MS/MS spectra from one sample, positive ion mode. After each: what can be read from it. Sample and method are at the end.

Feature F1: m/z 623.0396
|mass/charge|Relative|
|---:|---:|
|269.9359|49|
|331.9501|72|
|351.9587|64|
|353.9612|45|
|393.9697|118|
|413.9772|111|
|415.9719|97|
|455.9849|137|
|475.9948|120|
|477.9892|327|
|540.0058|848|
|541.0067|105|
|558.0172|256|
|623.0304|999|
Likely inorganic or metal-containing ion. A better scan would help confirm this. RT = 476 s

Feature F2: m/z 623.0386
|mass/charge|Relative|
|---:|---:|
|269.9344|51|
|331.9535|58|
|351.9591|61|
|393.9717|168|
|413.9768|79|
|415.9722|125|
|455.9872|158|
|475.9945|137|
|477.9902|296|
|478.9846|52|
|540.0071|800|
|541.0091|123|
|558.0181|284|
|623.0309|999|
Likely inorganic or metal-containing ion. A better scan would help confirm this. RT = 507 s

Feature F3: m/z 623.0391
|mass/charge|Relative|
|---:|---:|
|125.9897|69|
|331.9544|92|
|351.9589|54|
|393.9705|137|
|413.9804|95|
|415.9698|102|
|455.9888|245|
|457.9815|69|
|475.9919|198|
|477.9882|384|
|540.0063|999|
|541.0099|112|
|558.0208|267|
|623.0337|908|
Likely inorganic or metal-containing ion. A better scan would help confirm this. RT = 536 s

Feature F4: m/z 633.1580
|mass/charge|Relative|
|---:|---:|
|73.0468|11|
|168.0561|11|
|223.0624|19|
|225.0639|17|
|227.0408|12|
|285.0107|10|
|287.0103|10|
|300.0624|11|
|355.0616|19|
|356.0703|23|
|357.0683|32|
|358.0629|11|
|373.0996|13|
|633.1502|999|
Likely siloxane background ion. A better scan would help confirm this. RT = 541 s

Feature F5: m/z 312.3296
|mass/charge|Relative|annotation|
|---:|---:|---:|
|69.0668|58||
|70.0749|66||
|88.0731|83||
|95.0854|78|C7H11+|
|102.0899|193|C5H12NO+|
|111.0803|83|C7H11O+|
|116.1059|92|C6H14NO+|
|130.1213|65|C7H16NO+|
|135.1161|50|C10H15+|
|184.8846|76||
|312.3258|999|C20H42NO+ precursor|
Best ion formula, uncertain: C20H42NO+. A better scan would help confirm this. RT = 549 s

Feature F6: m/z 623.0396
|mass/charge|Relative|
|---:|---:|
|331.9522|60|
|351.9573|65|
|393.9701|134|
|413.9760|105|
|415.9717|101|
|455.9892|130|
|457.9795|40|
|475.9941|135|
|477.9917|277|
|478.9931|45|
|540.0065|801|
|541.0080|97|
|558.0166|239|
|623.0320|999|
Likely inorganic or metal-containing ion. A better scan would help confirm this. RT = 569 s

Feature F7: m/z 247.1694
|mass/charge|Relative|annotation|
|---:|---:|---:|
|76.9317|47||
|107.0594|143|C6H7N2+|
|124.0865|999|C6H10N3+|
|125.0884|38||
|148.0874|137|C8H10N3+|
|149.0849|45||
|165.1108|44|C8H13N4+|
Best ion formula, uncertain: C12H19N6+. RT = 572 s

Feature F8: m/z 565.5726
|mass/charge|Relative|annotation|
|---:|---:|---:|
|80.9458|71||
|123.0429|100|C7H7O2+|
|184.8893|106||
|281.2961|198|C18H37N2+|
|282.2799|969|C18H36NO+|
|283.2802|282||
|299.3072|219|C18H39N2O+|
|300.3076|101||
|309.3282|236|C20H41N2+|
|310.3092|999|C20H40NO+|
|311.3150|166||
|327.3398|144||
|328.3368|130||
|565.5674|79|C36H73N2O2+ precursor|
Likely N-[2-(hexadecanoylamino)ethyl]octadecanamide, CCCCCCCCCCCCCCCCCC(=O)NCCNC(=O)CCCCCCCCCCCCCCC or a close isomer (C36H72N2O2, [M+H]+). RT = 582 s.
Structure candidates for C36H72N2O2 [M+H]+, most likely first: N-[2-(hexadecanoylamino)ethyl]octadecanamide, CCCCCCCCCCCCCCCCCC(=O)NCCNC(=O)CCCCCCCCCCCCCCC, p=0.72; something else, p=0.28

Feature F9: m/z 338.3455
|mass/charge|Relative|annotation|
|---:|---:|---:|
|67.0534|394|C5H7+|
|69.0693|999|C5H9+|
|81.0693|501|C6H9+|
|83.0850|850|C6H11+|
|86.0592|367|C4H8NO+|
|93.0692|474|C7H9+|
|95.0846|802|C7H11+|
|97.0644|524|C6H9O+|
|97.1005|866|C7H13+|
|100.0754|519|C5H10NO+|
|107.0847|381|C8H11+|
|114.0899|486|C6H12NO+|
|121.1003|636|C9H13+|
|135.1175|389|C10H15+|
Probably FA 22:1 amide, C22H43NO, as [M+H]+. RT = 583 s

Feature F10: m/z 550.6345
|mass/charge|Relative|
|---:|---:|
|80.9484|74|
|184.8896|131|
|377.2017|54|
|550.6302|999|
Likely inorganic or metal-containing ion. A better scan would help confirm this. RT = 583 s

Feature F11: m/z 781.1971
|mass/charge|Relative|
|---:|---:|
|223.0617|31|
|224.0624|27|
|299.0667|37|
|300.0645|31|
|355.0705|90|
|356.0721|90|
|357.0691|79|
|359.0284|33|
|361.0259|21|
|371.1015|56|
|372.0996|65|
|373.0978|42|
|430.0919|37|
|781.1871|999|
Likely siloxane background ion. A better scan would help confirm this. RT = 599 s

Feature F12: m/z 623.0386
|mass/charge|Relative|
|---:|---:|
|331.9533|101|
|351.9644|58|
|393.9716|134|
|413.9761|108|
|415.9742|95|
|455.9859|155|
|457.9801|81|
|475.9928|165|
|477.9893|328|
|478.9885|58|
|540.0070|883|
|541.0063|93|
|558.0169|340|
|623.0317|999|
Likely inorganic or metal-containing ion. A better scan would help confirm this. RT = 600 s

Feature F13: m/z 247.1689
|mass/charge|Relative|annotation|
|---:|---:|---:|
|83.0582|161|C4H7N2+|
|107.0603|81|C6H7N2+|
|108.0629|74||
|124.0859|999|C6H10N3+|
|125.0873|88||
|148.0867|100|C8H10N3+|
|165.1089|74||
|214.8833|54||
Best ion formula, uncertain: C12H19N6+. A better scan would help confirm this. RT = 601 s

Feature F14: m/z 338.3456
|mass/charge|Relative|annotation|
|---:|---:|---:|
|69.0687|970|C5H9+|
|71.0847|503|C5H11+|
|81.0696|460|C6H9+|
|83.0847|999|C6H11+|
|93.0693|731|C7H9+|
|95.0840|899|C7H11+|
|97.0636|737|C6H9O+|
|97.1006|831|C7H13+|
|100.0747|585|C5H10NO+|
|107.0858|530|C8H11+|
|109.1004|723|C8H13+|
|121.1017|648|C9H13+|
|128.1056|483|C7H14NO+|
|135.1158|540|C10H15+|
Probably FA 22:1 amide, C22H43NO, as [M+H]+. RT = 614 s

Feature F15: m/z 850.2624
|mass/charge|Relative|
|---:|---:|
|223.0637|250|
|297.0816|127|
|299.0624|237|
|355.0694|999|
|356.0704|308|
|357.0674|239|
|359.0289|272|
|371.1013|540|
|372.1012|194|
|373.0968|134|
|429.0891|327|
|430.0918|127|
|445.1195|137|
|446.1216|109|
Likely siloxane background ion. RT = 625 s

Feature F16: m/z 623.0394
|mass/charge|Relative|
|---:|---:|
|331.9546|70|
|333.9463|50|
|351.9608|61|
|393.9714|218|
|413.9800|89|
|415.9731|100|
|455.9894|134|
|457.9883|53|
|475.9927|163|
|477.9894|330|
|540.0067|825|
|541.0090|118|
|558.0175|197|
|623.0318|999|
Likely inorganic or metal-containing ion. A better scan would help confirm this. RT = 629 s

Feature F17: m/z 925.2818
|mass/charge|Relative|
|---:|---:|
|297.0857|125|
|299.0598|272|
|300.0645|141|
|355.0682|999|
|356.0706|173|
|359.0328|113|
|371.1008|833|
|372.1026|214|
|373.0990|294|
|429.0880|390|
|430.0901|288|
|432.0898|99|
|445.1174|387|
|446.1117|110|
Likely siloxane background ion. RT = 652 s

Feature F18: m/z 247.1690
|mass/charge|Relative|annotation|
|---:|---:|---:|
|66.0342|114|C4H4N+|
|83.0609|78|C4H7N2+|
|107.0585|98|C6H7N2+|
|124.0875|999|C6H10N3+|
|135.9682|52||
|148.0877|101|C8H10N3+|
|149.0900|50||
|165.1126|57|C8H13N4+|
Best ion formula, uncertain: C12H19N6+. RT = 663 s

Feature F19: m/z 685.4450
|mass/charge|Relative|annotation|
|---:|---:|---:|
|64.9773|34||
|148.9834|34||
|216.9175|51||
|267.1117|26||
|287.1573|29||
|315.1506|37||
|321.1557|26|C16H27NaO3P+|
|425.2137|26||
|447.3074|35||
|685.4352|999|C42H63NaO4P+ precursor|
Best ion formula, uncertain: C42H63NaO4P+. Class: Organic phosphoric acids and derivatives. This ion alone may not settle the call. RT = 670 s

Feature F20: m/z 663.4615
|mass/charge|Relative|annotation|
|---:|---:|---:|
|107.9641|54||
|123.0435|47||
|226.9549|156||
|276.1211|57||
|439.2053|270|C26H32O4P+|
|440.2079|101||
|495.2652|999|C30H40O4P+|
|496.2657|275||
|551.3281|657|C34H48O4P+|
|552.3373|272||
|553.3267|120||
|607.3902|341|C38H56O4P+|
|608.3934|168||
|663.4561|75|C42H64O4P+ precursor|
Likely Tris(2,4-di-tert-butylphenyl)phosphate, CC(C)(C)c1ccc(OP(=O)(Oc2ccc(C(C)(C)C)cc2C(C)(C)C)Oc2ccc(C(C)(C)C)cc2C(C)(C)C)c(C(C)(C)C)c1 (C42H63O4P, [M+H]+). Class: Organic phosphoric acids and derivatives. RT = 676 s.
Structure candidates for C42H63O4P [M+H]+, most likely first: Tris(2,4-di-tert-butylphenyl)phosphate, CC(C)(C)c1ccc(OP(=O)(Oc2ccc(C(C)(C)C)cc2C(C)(C)C)Oc2ccc(C(C)(C)C)cc2C(C)(C)C)c(C(C)(C)C)c1, p=0.82; something else, p=0.18

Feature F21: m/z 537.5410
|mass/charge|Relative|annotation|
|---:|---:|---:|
|90.9754|59||
|123.0403|37||
|132.9850|67||
|189.0484|39||
|226.9532|57||
|235.0908|35||
|281.2971|154||
|282.2787|999|C18H36NO+|
|283.2821|210||
|284.2852|49||
|293.1683|31||
|299.3027|211|C18H39N2O+|
|300.3138|31||
|363.7996|37||
[M+H]+ of C34H68N2O2; a weak lead is N-[2-(hexadecanoylamino)ethyl]hexadecanamide, CCCCCCCCCCCCCCCC(=O)NCCNC(=O)CCCCCCCCCCCCCCC or something close to it. Class: Fatty Acyls. RT = 685 s.
Structure candidates for C34H68N2O2 [M+H]+, most likely first: N-[2-(hexadecanoylamino)ethyl]hexadecanamide, CCCCCCCCCCCCCCCC(=O)NCCNC(=O)CCCCCCCCCCCCCCC, p=0.61; something else, p=0.39

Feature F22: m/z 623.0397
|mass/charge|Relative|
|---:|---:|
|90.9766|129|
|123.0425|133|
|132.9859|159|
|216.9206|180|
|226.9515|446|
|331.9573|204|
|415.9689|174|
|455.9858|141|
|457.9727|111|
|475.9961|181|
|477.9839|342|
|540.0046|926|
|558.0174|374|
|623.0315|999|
Likely inorganic or metal-containing ion. A better scan would help confirm this. RT = 692 s

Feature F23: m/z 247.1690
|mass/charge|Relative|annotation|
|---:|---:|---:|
|66.0323|44|C4H4N+|
|83.0595|37||
|107.0594|177|C6H7N2+|
|124.0865|999|C6H10N3+|
|125.0872|53||
|148.0863|291|C8H10N3+|
|165.1109|39||
Best ion formula, uncertain: C12H19N6+. RT = 694 s

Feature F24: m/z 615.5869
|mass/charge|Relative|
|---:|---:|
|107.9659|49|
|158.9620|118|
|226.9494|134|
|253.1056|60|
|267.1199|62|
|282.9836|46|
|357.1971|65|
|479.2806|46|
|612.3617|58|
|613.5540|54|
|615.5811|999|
Likely inorganic or metal-containing ion. A better scan would help confirm this. RT = 701 s

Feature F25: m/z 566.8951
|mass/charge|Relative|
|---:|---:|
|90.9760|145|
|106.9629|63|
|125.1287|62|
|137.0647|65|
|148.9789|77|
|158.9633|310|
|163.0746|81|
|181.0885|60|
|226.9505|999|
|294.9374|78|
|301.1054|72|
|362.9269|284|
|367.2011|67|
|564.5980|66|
Likely inorganic or metal-containing ion. RT = 713 s

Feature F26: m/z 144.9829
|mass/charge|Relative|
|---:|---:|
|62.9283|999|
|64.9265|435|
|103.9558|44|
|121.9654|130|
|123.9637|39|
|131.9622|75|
Likely inorganic or metal-containing ion. RT = 727 s

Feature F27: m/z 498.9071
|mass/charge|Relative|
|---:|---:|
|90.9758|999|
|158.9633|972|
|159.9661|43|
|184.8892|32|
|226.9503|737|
Reads as salt cluster ion (C7H3O10F6Na6+). RT = 728 s

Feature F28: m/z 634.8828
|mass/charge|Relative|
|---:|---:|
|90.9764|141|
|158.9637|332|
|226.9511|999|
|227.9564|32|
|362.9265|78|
Likely inorganic or metal-containing ion. RT = 728 s

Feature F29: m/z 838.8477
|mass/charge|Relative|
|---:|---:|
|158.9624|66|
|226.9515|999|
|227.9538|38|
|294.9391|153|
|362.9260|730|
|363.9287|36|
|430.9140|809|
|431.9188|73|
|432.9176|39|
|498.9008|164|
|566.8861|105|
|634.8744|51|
Reads as salt cluster ion (C12H8O20F6Na11+). RT = 728 s

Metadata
Organism or sample type: Homo sapiens
Instrument: maXis
Preparation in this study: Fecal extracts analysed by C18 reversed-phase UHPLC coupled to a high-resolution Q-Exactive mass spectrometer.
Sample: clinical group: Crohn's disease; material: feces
Title: IBD Severity Part 2 Human Samples
Tags: Human, IBD, Fecal, Serum
